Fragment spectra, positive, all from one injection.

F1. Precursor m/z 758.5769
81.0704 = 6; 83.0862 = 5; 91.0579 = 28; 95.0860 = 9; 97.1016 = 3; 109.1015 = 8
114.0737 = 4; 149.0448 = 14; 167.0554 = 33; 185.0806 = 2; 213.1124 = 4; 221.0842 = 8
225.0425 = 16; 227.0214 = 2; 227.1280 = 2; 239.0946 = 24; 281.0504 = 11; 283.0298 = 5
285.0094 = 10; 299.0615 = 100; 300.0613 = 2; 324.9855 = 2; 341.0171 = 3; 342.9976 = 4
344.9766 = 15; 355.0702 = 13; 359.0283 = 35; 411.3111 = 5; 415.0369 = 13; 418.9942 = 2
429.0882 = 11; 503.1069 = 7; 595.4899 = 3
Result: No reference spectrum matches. No confident formula. Observed at 12.1 min.

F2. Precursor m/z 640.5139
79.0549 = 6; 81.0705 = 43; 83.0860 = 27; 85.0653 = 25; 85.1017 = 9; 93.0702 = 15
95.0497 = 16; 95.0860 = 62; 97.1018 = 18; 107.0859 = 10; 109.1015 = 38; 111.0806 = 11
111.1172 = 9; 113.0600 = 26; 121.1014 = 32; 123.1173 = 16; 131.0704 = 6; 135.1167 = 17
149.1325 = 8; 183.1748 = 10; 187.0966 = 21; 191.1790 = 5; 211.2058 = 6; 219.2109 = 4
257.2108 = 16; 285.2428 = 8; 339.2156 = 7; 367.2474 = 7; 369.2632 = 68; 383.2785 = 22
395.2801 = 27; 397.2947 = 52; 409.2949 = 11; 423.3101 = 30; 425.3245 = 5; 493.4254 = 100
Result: Best ion formula, uncertain: C37H70NO7+. Observed at 12.2 min.
Annotated peaks: 79.0549 C6H7+; 81.0705 C6H9+; 83.0860 C6H11+; 85.0653 C5H9O+; 85.1017 C6H13+; 93.0702 C7H9+; 95.0497 C6H7O+; 95.0860 C7H11+; 97.1018 C7H13+; 107.0859 C8H11+; 109.1015 C8H13+; 111.0806 C7H11O+; 111.1172 C8H15+; 113.0600 C6H9O2+; 121.1014 C9H13+; 123.1173 C9H15+; 131.0704 C6H11O3+; 135.1167 C10H15+; 149.1325 C11H17+; 183.1748 C12H23O+; 187.0966 C9H15O4+; 191.1790 C14H23+; 211.2058 C14H27O+; 219.2109 C16H27+; 257.2108 C15H29O3+; 285.2428 C17H33O3+; 369.2632 C21H37O5+; 395.2801 C23H39O5+; 397.2947 C23H41O5+; 409.2949 C24H41O5+; 493.4254 C31H57O4+ loss of C6H13NO3

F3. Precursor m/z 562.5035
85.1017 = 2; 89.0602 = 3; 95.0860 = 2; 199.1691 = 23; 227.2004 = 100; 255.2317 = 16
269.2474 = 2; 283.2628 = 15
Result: Likely 2-[2-[2-(2-dodecoxyethoxy)ethoxy]ethoxy]ethyl dodecanoate, CCCCCCCCCCCCOCCOCCOCCOCCOC(=O)CCCCCCCCCCC or a close isomer (C32H64O6, [M+NH4]+). (p = 0.77). Observed at 12.2 min.
Annotated peaks: 199.1691 C12H23O2+; 227.2004 C14H27O2+; 255.2317 C16H31O2+; 283.2628 C18H35O2+
Ranked candidates for C32H64O6 [M+NH4]+: 2-[2-[2-(2-dodecoxyethoxy)ethoxy]ethoxy]ethyl dodecanoate, CCCCCCCCCCCCOCCOCCOCCOCCOC(=O)CCCCCCCCCCC: 77%; none of these: 23%

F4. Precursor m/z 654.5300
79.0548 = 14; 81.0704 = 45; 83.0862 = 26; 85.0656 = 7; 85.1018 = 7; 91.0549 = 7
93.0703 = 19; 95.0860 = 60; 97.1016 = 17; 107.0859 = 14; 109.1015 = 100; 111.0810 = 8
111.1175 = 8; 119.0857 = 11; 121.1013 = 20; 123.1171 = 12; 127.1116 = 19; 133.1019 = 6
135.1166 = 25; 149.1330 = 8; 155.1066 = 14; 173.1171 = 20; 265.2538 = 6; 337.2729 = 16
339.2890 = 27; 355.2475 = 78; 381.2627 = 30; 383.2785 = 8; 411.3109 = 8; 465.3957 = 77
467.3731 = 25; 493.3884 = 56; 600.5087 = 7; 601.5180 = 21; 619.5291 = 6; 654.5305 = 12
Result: Best ion formula, uncertain: C38H72NO7+. (p = 0.60). Observed at 12.3 min.
Annotated peaks: 79.0548 C6H7+; 81.0704 C6H9+; 83.0862 C6H11+; 85.0656 C5H9O+; 85.1018 C6H13+; 91.0549 C7H7+; 93.0703 C7H9+; 95.0860 C7H11+; 97.1016 C7H13+; 107.0859 C8H11+; 109.1015 C8H13+; 111.0810 C7H11O+; 111.1175 C8H15+; 119.0857 C9H11+; 121.1013 C9H13+; 123.1171 C9H15+; 127.1116 C8H15O+; 133.1019 C10H13+; 135.1166 C10H15+; 149.1330 C11H17+; 155.1066 C9H15O2+; 173.1171 C9H17O3+; 265.2538 C18H33O+; 411.3109 C24H43O5+; 465.3957 C29H53O4+ loss of C9H19NO3; 467.3731 C28H51O5+ loss of C10H21NO2; 493.3884 C30H53O5+ loss of C8H19NO2; 654.5305 C38H72NO7+ precursor

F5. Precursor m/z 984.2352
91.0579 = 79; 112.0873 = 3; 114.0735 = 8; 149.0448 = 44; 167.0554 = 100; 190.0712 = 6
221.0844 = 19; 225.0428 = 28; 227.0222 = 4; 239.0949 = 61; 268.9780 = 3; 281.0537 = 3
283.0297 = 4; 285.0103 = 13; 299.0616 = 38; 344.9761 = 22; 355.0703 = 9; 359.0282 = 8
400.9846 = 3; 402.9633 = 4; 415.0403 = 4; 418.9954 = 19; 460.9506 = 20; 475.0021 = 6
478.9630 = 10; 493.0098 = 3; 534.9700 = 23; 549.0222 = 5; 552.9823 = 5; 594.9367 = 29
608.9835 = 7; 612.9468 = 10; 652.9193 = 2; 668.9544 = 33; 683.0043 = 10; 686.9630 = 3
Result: Reads as siloxane background ion. (p = 0.95). Observed at 12.3 min.

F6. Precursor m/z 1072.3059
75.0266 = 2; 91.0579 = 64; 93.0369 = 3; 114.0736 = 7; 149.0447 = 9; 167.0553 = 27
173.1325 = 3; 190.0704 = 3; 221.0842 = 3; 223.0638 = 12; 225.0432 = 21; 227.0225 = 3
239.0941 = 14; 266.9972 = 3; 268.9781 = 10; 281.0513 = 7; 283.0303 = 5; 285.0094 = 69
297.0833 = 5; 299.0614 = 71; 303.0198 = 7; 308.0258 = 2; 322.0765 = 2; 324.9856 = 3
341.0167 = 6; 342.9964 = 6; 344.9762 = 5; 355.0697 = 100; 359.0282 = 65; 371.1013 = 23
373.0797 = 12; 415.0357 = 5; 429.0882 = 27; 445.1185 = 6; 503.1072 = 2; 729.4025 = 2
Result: Reads as siloxane background ion. (p = 0.95). Observed at 12.3 min.

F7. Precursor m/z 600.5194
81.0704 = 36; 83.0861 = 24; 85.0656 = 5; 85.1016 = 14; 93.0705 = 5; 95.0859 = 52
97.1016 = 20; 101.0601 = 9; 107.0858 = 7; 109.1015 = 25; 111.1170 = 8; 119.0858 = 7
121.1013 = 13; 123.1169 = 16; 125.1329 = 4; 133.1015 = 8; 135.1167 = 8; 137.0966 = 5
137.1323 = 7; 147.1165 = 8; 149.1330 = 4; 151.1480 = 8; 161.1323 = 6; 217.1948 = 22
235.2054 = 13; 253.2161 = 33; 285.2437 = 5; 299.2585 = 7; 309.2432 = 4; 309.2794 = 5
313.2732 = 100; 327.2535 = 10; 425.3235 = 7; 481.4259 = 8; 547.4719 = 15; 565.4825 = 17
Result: Best ion formula, uncertain: C35H70NO6+. (p = 0.81). Observed at 12.4 min.
Annotated peaks: 81.0704 C6H9+; 83.0861 C6H11+; 85.0656 C5H9O+; 85.1016 C6H13+; 93.0705 C7H9+; 95.0859 C7H11+; 97.1016 C7H13+; 101.0601 C5H9O2+; 107.0858 C8H11+; 109.1015 C8H13+; 111.1170 C8H15+; 119.0858 C9H11+; 121.1013 C9H13+; 123.1169 C9H15+; 133.1015 C10H13+; 135.1167 C10H15+; 137.0966 C9H13O+; 137.1323 C10H17+; 147.1165 C11H15+; 151.1480 C11H19+; 161.1323 C12H17+; 217.1948 C16H25+; 235.2054 C16H27O+; 253.2161 C16H29O2+; 285.2437 C17H33O3+; 299.2585 C18H35O3+; 309.2432 C19H33O3+; 309.2794 C20H37O2+; 327.2535 C19H35O4+; 481.4259 C30H57O4+ loss of C5H13NO2; 547.4719 C35H63O4+ loss of 2 H2O + NH3; 565.4825 C35H65O5+ loss of H2O + NH3

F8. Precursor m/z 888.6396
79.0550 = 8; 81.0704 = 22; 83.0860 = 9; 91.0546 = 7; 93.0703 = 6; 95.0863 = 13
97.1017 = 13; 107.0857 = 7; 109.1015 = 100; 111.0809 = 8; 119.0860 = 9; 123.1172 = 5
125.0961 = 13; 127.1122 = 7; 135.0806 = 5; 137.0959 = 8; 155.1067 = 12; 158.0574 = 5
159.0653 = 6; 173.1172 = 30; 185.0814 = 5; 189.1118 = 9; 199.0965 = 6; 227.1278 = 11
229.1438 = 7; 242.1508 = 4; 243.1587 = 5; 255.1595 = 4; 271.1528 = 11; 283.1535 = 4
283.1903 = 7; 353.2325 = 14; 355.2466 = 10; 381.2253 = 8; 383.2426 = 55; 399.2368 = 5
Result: Best ion formula, uncertain: C48H90NO13+. (p = 0.63). Observed at 12.4 min.
Annotated peaks: 79.0550 C6H7+; 81.0704 C6H9+; 83.0860 C6H11+; 91.0546 C7H7+; 93.0703 C7H9+; 95.0863 C7H11+; 97.1017 C7H13+; 107.0857 C8H11+; 109.1015 C8H13+; 111.0809 C7H11O+; 119.0860 C9H11+; 123.1172 C9H15+; 125.0961 C8H13O+; 127.1122 C8H15O+; 135.0806 C9H11O+; 137.0959 C9H13O+; 155.1067 C9H15O2+; 159.0653 C7H11O4+; 173.1172 C9H17O3+; 185.0814 C9H13O4+; 189.1118 C9H17O4+; 199.0965 C10H15O4+; 227.1278 C12H19O4+; 229.1438 C12H21O4+; 243.1587 C13H23O4+; 255.1595 C14H23O4+; 283.1903 C16H27O4+; 353.2325 C20H33O5+; 383.2426 C21H35O6+

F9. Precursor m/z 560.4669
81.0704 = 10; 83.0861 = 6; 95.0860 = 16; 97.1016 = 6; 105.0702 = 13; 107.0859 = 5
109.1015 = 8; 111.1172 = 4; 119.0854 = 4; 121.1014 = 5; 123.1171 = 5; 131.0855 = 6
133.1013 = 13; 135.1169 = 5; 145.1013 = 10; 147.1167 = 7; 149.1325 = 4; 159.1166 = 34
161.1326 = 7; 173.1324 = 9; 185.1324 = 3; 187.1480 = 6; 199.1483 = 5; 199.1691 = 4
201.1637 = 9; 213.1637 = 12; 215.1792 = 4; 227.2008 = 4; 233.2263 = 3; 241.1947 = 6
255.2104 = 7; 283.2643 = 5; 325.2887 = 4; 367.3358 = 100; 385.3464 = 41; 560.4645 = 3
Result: Best ion formula, uncertain: C35H62NO4+. Likely class: Steroids and steroid derivatives. (p = 0.78). Observed at 12.4 min.
Annotated peaks: 81.0704 C6H9+; 83.0861 C6H11+; 95.0860 C7H11+; 97.1016 C7H13+; 105.0702 C8H9+; 107.0859 C8H11+; 109.1015 C8H13+; 119.0854 C9H11+; 121.1014 C9H13+; 123.1171 C9H15+; 131.0855 C10H11+; 133.1013 C10H13+; 135.1169 C10H15+; 145.1013 C11H13+; 147.1167 C11H15+; 159.1166 C12H15+; 161.1326 C12H17+; 173.1324 C13H17+; 187.1480 C14H19+; 199.1483 C15H19+; 199.1691 C12H23O2+; 201.1637 C15H21+; 213.1637 C16H21+; 215.1792 C16H23+; 241.1947 C18H25+; 255.2104 C19H27+; 283.2643 C18H35O2+; 325.2887 C24H37+; 367.3358 C27H43+ loss of C8H19NO4; 385.3464 C27H45O+ loss of C8H17NO3; 560.4645 C35H62NO4+ precursor

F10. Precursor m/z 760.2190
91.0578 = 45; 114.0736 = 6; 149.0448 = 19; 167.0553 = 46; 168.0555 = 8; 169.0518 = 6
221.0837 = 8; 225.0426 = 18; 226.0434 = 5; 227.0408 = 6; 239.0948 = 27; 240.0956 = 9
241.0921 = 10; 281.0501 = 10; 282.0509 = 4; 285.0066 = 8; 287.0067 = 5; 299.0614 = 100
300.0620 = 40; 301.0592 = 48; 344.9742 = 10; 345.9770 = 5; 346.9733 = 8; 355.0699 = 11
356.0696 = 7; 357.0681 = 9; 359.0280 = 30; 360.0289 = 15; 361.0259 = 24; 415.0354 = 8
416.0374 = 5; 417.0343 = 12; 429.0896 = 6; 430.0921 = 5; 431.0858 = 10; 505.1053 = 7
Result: Reads as siloxane background ion. (p = 0.95). Observed at 12.6 min.

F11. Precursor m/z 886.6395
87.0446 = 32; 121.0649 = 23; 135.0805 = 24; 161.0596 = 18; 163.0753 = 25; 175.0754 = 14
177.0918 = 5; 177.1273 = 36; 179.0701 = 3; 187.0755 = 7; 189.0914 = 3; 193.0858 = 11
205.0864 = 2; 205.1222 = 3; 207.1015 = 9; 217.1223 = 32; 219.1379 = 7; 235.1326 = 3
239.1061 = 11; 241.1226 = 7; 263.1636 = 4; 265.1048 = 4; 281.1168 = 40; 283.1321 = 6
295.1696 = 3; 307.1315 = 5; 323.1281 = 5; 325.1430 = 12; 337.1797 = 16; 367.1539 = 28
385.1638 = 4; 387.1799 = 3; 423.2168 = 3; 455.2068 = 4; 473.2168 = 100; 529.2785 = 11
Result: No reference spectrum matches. No confident formula. Observed at 12.8 min.

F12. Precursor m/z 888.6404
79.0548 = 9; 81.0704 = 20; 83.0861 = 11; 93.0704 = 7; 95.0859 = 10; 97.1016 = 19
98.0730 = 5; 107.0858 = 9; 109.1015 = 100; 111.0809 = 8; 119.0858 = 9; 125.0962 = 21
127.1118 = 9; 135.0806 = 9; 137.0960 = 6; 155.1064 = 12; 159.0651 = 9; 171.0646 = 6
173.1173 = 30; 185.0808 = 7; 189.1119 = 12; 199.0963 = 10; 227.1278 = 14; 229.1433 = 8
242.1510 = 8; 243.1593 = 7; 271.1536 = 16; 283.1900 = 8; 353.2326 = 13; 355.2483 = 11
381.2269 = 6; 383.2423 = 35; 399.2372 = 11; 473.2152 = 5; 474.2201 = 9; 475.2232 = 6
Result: Best ion formula, uncertain: C48H90NO13+. (p = 0.63). Observed at 12.8 min.
Annotated peaks: 79.0548 C6H7+; 81.0704 C6H9+; 83.0861 C6H11+; 93.0704 C7H9+; 95.0859 C7H11+; 97.1016 C7H13+; 107.0858 C8H11+; 109.1015 C8H13+; 111.0809 C7H11O+; 119.0858 C9H11+; 125.0962 C8H13O+; 127.1118 C8H15O+; 135.0806 C9H11O+; 137.0960 C9H13O+; 155.1064 C9H15O2+; 159.0651 C7H11O4+; 171.0646 C8H11O4+; 173.1173 C9H17O3+; 185.0808 C9H13O4+; 189.1119 C9H17O4+; 199.0963 C10H15O4+; 227.1278 C12H19O4+; 229.1433 C12H21O4+; 243.1593 C13H23O4+; 271.1536 C14H23O5+; 283.1900 C16H27O4+; 353.2326 C20H33O5+; 355.2483 C20H35O5+; 381.2269 C21H33O6+

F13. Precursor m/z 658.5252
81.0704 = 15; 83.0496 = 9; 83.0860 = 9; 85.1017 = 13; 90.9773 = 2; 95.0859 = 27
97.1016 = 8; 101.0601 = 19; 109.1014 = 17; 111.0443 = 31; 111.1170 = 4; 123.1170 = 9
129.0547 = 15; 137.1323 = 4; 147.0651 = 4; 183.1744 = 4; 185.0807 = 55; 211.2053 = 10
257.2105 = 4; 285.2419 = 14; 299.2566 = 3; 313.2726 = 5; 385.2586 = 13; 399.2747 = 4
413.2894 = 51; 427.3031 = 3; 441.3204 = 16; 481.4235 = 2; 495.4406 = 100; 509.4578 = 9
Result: Ion C37H72NO8+, likely [M+NH4]+ of C37H68O8; structure open. Likely class: Glycerolipids. (p = 0.89). Observed at 12.8 min.
Annotated peaks: 81.0704 C6H9+; 83.0496 C5H7O+; 83.0860 C6H11+; 85.1017 C6H13+; 95.0859 C7H11+; 97.1016 C7H13+; 101.0601 C5H9O2+; 109.1014 C8H13+; 111.0443 C6H7O2+; 123.1170 C9H15+; 129.0547 C6H9O3+; 147.0651 C6H11O4+; 183.1744 C12H23O+; 185.0807 C9H13O4+; 211.2053 C14H27O+; 385.2586 C21H37O6+; 413.2894 C23H41O6+; 495.4406 C31H59O4+ loss of C6H13NO4; 509.4578 C32H61O4+ loss of C5H11NO4

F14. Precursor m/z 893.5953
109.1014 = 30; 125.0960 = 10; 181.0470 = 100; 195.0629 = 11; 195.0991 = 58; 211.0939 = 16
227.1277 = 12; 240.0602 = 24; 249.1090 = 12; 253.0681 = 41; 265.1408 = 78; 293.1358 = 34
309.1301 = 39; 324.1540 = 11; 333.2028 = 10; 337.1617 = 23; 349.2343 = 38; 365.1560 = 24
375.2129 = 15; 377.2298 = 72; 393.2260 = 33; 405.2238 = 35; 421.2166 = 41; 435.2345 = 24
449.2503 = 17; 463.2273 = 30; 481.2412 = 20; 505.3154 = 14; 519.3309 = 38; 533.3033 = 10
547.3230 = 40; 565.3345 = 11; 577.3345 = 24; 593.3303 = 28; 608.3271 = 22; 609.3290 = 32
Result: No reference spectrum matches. No confident formula. Observed at 12.8 min.

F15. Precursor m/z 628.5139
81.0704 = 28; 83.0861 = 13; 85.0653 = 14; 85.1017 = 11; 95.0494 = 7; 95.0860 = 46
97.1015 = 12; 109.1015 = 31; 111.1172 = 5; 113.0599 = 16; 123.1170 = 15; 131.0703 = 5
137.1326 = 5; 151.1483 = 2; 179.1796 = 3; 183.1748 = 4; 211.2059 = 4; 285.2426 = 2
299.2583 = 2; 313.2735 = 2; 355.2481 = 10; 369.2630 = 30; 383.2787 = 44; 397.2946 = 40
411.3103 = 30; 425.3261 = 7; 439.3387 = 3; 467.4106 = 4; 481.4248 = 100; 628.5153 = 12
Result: Best ion formula, uncertain: C36H70NO7+. Observed at 12.8 min.
Annotated peaks: 81.0704 C6H9+; 83.0861 C6H11+; 85.0653 C5H9O+; 85.1017 C6H13+; 95.0494 C6H7O+; 95.0860 C7H11+; 97.1015 C7H13+; 109.1015 C8H13+; 111.1172 C8H15+; 113.0599 C6H9O2+; 123.1170 C9H15+; 131.0703 C6H11O3+; 137.1326 C10H17+; 211.2059 C14H27O+; 355.2481 C20H35O5+; 397.2946 C23H41O5+; 411.3103 C24H43O5+; 425.3261 C25H45O5+; 467.4106 C29H55O4+ loss of C7H15NO3; 481.4248 C30H57O4+ loss of C6H13NO3; 628.5153 C36H70NO7+ precursor

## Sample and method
Instrument: Q Exactive
Study design: Non-targeted metabolomics of cell extracts from several Pseudo-nitzschia diatom species, compared with standards of domoic acid related compounds. The design compares species, with one extract per species.
Run type: standard
Material: standard N-geranyl-L-glutamic acid
Method: Q Exactive, positive mode, top5 DDA
Study: Pseudonitzschia Cell Extracts 191228
Repository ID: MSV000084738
